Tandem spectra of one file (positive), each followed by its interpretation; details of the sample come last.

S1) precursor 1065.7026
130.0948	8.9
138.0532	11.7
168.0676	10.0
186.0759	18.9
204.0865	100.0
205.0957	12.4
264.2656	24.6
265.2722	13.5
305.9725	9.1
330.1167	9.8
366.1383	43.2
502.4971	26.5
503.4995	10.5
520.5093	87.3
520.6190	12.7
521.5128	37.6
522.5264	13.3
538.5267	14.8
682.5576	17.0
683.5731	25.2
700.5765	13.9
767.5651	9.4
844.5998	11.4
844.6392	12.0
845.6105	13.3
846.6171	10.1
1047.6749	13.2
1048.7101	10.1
Likely formula C54H100N2O18 ([M+H]+, ion C54H101N2O18+). Class: Sphingolipids. Eluted at 10.4 min.
Fragment ions: 186.0759 C8H12NO4+; 204.0865 C8H14NO5+; 205.0957 C11H13N2O2+; 330.1167 C14H20NO8+; 366.1383 C14H24NO10+; 502.4971 C34H64NO+; 682.5576 C40H76NO7+; 700.5765 C43H76N2O5+•; 844.5998 C42H86NO15+; 844.6392 C43H90NO14+; 845.6105 C45H85N2O12+; 846.6171 C42H88NO15+; 1047.6749 C54H97NO18+•
Chance of each structure for C54H100N2O18 [M+H]+: 0.18 GA2 d18:1/16:0, CCCCCCCCCCCCCC=CC(O)C(COC1OC(CO)C(OC2OC(CO)C(OC3OC(CO)C(O)C(O)C3NC(C)=O)C(O)C2O)C(O)C1O)NC(=O)CCCCCCCCCCCCCCC; 0.17 CCCCCCCCCCCCCC=CC(O)C(COC1OC(CO)C(OC2OC(CO)C(O)C(OC3OC(CO)C(O)C(O)C3NC(C)=O)C2O)C(O)C1O)NC(=O)CCCCCCCCCCCCCCC; 0.14 GA2 d18:0/16:1, CCCCCCCCCC=CCCCCC(=O)NC(COC1OC(CO)C(OC2OC(CO)C(OC3OC(CO)C(O)C(O)C3NC(C)=O)C(O)C2O)C(O)C1O)C(O)CCCCCCCCCCCCCCC; 0.07 GA2 d20:1/14:0, CCCCCCCCCCCCCCCC=CC(O)C(COC1OC(CO)C(OC2OC(CO)C(OC3OC(CO)C(O)C(O)C3NC(C)=O)C(O)C2O)C(O)C1O)NC(=O)CCCCCCCCCCCCC; 0.44 something else

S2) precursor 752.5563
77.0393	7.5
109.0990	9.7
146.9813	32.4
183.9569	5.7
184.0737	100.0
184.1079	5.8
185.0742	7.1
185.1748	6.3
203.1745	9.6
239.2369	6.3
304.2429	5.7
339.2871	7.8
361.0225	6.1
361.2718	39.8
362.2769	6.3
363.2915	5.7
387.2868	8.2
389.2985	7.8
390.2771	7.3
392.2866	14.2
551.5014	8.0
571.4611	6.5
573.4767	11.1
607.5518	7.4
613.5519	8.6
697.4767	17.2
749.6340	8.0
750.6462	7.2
Best ion formula, uncertain: C43H79NO7P+. Eluted at 10.4 min.
Fragment ions: 77.0393 C6H5+; 184.0737 C5H15NO4P+; 239.2369 C16H31O+; 339.2871 C21H39O3+; 361.2718 C23H37O3+; 387.2868 C25H39O3+; 551.5014 C35H67O4+; 613.5519 C41H73O3+

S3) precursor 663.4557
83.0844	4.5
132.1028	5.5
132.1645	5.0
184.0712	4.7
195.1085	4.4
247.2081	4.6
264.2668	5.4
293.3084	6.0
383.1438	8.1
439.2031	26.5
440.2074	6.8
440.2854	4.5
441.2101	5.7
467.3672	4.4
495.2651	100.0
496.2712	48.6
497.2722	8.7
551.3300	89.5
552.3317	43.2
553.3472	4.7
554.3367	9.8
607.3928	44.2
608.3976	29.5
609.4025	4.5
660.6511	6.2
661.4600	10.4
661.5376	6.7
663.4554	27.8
[M+H]+ of C42H63O4P, probably Tris(2,4-di-tert-butylphenyl)phosphate, CC(C)(C)c1ccc(OP(=O)(Oc2ccc(C(C)(C)C)cc2C(C)(C)C)Oc2ccc(C(C)(C)C)cc2C(C)(C)C)c(C(C)(C)C)c1. Class: Organic phosphoric acids and derivatives. Eluted at 10.8 min.
Fragment ions: 83.0844 C6H11+; 439.2031 C26H32O4P+; 495.2651 C30H40O4P+; 551.3300 C34H48O4P+; 607.3928 C38H56O4P+; 608.3976 C38H57O4P+•; 663.4554 C42H64O4P+ (precursor)
Chance of each structure for C42H63O4P [M+H]+: 0.81 Tris(2,4-di-tert-butylphenyl)phosphate, CC(C)(C)c1ccc(OP(=O)(Oc2ccc(C(C)(C)C)cc2C(C)(C)C)Oc2ccc(C(C)(C)C)cc2C(C)(C)C)c(C(C)(C)C)c1; 0.19 something else

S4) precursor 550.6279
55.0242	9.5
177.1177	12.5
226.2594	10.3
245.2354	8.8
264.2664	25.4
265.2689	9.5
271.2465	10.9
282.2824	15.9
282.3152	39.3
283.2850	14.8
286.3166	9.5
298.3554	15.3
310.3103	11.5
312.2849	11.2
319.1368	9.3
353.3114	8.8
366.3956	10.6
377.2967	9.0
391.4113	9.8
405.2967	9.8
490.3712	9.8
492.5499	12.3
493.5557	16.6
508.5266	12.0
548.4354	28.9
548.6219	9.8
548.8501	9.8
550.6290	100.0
Best ion formula, uncertain: C38H80N+. Eluted at 10.9 min.

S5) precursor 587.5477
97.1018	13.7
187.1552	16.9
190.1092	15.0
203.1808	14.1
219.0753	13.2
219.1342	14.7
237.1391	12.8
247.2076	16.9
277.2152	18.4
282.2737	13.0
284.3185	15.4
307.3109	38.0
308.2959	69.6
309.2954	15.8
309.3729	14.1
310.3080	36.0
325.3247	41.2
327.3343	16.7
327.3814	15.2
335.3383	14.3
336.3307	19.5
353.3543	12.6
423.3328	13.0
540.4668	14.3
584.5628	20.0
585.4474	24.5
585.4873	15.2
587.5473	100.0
Best ion formula, uncertain: C38H71N2O2+. This scan alone may not settle the call. Eluted at 11.3 min.

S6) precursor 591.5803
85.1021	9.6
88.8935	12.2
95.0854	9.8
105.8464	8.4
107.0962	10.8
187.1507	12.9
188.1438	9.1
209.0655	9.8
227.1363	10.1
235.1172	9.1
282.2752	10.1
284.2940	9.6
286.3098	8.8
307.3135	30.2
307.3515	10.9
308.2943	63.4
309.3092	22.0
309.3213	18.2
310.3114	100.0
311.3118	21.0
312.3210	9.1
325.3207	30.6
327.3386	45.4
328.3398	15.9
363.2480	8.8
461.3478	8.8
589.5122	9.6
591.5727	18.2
[M+H]+ of C38H74N2O2; probably N-[2-[[(Z)-octadec-9-enoyl]amino]ethyl]octadecanamide, CCCCCCCCC=CCCCCCCCC(=O)NCCNC(=O)CCCCCCCCCCCCCCCCC or a near isomer. Class: Fatty Acyls. Eluted at 11.5 min.
Fragment ions: 85.1021 C6H13+; 95.0854 C7H11+; 188.1438 C13H18N+; 284.2940 C18H38NO+; 286.3098 C18H40NO+; 308.2943 C20H38NO+; 310.3114 C20H40NO+; 325.3207 C20H41N2O+; 327.3386 C20H43N2O+
Chance of each structure for C38H74N2O2 [M+H]+: 0.71 N-[2-[[(Z)-octadec-9-enoyl]amino]ethyl]octadecanamide, CCCCCCCCC=CCCCCCCCC(=O)NCCNC(=O)CCCCCCCCCCCCCCCCC; 0.29 something else

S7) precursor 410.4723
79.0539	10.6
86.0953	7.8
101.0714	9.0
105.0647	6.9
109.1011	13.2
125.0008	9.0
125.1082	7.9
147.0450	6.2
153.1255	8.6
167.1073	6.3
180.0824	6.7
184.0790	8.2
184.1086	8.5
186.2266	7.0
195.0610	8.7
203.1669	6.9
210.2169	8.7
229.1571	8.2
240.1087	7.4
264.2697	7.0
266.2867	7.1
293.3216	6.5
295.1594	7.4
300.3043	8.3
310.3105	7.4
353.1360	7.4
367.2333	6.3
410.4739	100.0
Best ion formula, uncertain: C28H60N+. Eluted at 11.6 min.

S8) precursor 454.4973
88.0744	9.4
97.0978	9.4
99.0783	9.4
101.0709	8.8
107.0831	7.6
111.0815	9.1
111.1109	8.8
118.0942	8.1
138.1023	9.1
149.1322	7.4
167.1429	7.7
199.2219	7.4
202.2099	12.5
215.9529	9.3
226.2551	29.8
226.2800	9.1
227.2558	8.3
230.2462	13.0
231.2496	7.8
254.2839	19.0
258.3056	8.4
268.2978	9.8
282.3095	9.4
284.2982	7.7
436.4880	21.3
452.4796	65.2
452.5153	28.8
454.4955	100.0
Best ion formula, uncertain: C30H64NO+. This scan alone may not settle the call. Eluted at 12.1 min.

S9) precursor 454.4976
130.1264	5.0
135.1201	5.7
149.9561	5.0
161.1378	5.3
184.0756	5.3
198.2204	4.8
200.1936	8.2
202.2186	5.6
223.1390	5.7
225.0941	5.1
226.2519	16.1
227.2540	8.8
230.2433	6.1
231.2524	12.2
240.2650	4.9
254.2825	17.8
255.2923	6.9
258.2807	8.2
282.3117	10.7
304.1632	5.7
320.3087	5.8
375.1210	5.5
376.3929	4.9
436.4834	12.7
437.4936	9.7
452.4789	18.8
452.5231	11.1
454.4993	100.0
Best ion formula, uncertain: C30H64NO+. Eluted at 12.2 min.

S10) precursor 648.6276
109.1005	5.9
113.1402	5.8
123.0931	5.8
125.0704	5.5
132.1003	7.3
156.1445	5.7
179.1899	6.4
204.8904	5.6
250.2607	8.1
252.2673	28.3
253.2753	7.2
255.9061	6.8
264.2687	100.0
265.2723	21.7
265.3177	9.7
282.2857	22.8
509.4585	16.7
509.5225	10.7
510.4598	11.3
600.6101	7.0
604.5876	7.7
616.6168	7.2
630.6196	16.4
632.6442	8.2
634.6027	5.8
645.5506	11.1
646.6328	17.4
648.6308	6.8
Likely the lipid Cer 42:2;O2 (C42H81NO3, [M+H]+). Eluted at 12.3 min.
Fragment ions: 109.1005 C8H13+; 252.2673 C17H34N+; 264.2687 C18H34N+; 600.6101 C41H78NO+; 630.6196 C42H80NO2+; 648.6308 C42H82NO3+ (precursor)

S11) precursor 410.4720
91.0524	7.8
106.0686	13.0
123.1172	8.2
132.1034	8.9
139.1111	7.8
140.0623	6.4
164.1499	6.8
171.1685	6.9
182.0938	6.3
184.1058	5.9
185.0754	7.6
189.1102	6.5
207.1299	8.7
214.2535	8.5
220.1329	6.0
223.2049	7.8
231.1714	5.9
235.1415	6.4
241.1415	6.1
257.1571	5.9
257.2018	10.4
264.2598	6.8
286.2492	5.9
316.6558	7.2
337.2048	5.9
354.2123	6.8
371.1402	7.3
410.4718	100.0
Best ion formula, uncertain: C28H60N+. Eluted at 12.5 min.

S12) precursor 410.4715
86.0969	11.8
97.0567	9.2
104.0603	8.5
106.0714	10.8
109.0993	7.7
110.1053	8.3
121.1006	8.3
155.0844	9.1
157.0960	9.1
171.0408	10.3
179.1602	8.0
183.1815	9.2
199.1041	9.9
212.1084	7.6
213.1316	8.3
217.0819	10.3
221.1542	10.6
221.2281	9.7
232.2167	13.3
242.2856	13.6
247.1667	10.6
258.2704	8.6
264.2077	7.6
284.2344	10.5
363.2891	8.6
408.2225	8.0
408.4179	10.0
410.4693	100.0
Best ion formula, uncertain: C28H60N+. Eluted at 12.7 min.

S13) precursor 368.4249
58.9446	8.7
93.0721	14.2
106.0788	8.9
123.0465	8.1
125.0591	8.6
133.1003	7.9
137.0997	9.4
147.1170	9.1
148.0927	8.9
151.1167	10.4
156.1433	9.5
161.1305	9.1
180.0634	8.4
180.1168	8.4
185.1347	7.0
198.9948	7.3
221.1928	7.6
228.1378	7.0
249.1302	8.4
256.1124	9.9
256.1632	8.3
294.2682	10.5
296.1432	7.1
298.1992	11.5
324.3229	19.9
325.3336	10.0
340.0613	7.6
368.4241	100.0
Best ion formula, uncertain: C25H54N+. Eluted at 13.0 min.

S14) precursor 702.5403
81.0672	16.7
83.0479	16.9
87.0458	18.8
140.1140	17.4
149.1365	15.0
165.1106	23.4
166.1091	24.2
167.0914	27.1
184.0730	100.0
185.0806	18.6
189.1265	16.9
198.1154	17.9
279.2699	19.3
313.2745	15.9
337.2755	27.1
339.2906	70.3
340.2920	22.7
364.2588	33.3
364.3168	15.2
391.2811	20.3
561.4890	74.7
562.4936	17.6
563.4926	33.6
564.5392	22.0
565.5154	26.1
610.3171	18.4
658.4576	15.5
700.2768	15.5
Best ion formula, uncertain: C39H77NO7P+. This scan alone may not settle the call. Eluted at 13.2 min.
Fragment ions: 184.0730 C5H15NO4P+; 185.0806 C9H13O4+; 189.1265 C13H17O+; 313.2745 C19H37O3+; 339.2906 C21H39O3+; 364.2588 C18H39NO4P+; 561.4890 C36H65O4+; 565.5154 C36H69O4+

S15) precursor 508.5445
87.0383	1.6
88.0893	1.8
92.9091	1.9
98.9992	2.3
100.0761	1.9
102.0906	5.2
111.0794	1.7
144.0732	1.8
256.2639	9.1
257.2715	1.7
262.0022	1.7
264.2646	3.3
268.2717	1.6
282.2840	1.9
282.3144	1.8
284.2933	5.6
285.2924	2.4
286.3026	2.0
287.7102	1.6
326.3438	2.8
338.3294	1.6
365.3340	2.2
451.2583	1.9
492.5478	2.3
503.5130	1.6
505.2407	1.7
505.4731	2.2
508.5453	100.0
Best ion formula, uncertain: C34H70NO+. Eluted at 13.2 min.

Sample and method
Study organism: Pseudomonas aeruginosa group
Instrument: maXis
Health: cystic fibrosis
Setting: pH 7.5
Material: sputum culture in artificial CF medium
Data set: WinCF pH Experiments
Tags: cystic fibrosis
